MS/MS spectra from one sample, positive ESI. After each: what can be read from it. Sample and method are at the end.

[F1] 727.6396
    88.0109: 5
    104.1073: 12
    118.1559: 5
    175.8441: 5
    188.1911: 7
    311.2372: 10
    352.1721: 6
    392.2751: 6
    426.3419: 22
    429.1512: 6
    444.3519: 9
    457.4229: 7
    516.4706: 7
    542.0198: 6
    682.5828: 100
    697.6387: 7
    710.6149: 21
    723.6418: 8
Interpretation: Neutral losses: NH3 to 710.6149, C2H7N to 682.5828. Small ions: 104.1073 C5H14NO+. Retention time: 1246 s.

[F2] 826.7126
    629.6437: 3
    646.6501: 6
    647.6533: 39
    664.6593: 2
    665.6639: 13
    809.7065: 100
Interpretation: C49H96NO8+; most likely C49H95NO8 as [M+H]+. No structure assigned. Class: Sphingolipids. A better scan would help confirm this. Retention time: 1245 s.
Assigned peaks: 646.6501 C43H84NO2+; 647.6533 C47H83+; 665.6639 C47H85O+

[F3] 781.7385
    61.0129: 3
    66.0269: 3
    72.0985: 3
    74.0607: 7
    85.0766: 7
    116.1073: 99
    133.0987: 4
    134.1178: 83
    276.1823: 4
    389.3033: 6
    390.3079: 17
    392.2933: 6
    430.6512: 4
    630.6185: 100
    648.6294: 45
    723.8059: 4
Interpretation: Small ions: 134.1178 C6H16NO2+, 85.0766 C4H9N2+, 74.0607 C3H8NO+. Retention time: 1235 s.

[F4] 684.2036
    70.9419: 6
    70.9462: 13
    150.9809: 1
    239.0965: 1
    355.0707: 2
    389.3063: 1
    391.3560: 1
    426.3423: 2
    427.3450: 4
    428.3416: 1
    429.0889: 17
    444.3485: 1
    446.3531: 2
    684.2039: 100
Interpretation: Reads as siloxane background ion. A better scan would help confirm this. Retention time: 1242 s.

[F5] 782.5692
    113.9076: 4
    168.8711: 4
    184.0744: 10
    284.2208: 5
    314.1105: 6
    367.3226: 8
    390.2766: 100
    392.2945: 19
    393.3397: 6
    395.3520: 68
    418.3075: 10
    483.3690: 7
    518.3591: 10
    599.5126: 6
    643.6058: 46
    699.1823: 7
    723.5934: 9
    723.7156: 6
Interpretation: Tentatively the lipid PC 36:4 (C44H80NO8P, [M+H]+). Retention time: 1242 s.
Assigned peaks: 284.2208 C16H30NO3+; 367.3226 C23H43O3+; 395.3520 C25H47O3+; 518.3591 C27H53NO6P+; 643.6058 C43H79O3+

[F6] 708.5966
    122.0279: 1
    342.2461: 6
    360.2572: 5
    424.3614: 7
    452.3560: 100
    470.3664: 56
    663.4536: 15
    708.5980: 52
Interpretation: Ranked ion formulas (unconfirmed): C46H78NO4+, score 0.16. Retention time: 1242 s.

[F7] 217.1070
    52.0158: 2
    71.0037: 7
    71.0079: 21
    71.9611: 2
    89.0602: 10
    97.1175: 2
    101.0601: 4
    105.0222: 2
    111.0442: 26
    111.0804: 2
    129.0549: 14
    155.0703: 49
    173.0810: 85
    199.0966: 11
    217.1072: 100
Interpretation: Tentatively Lactone G (AA-DEG), O=C1CCCCC(=O)OCCOCCO1 (C10H16O5, [M+H]+). A better scan would help confirm this. Retention time: 1237 s.
Candidates for C10H16O5 [M+H]+, with the chance of each: Lactone G (AA-DEG), O=C1CCCCC(=O)OCCOCCO1: 0.58; something else: 0.42
Assigned peaks: 89.0602 C4H9O2+; 101.0601 C5H9O2+; 111.0442 C6H7O2+; 129.0549 C6H9O3+ (loss of C4H8O2); 155.0703 C8H11O3+ (loss of C2H6O2); 173.0810 C8H13O4+ (loss of C2H4O); 199.0966 C10H15O4+ (loss of H2O); 217.1072 precursor

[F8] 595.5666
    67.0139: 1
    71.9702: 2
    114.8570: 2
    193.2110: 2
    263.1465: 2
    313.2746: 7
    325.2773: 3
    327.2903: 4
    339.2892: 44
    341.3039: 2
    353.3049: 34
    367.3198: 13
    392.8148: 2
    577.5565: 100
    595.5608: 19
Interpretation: Best ion formula, uncertain: C38H75O4+. Retention time: 1239 s.
Assigned peaks: 313.2746 C19H37O3+; 327.2903 C20H39O3+; 339.2892 C21H39O3+; 353.3049 C22H41O3+; 367.3198 C23H43O3+; 577.5565 C38H73O3+ (loss of H2O); 595.5608 precursor

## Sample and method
Source: Mus musculus
Instrument: Q Exactive
Genotype: wild type
Extract: chloroform lipid extract, 3x diluted
Material: whole brain
Project: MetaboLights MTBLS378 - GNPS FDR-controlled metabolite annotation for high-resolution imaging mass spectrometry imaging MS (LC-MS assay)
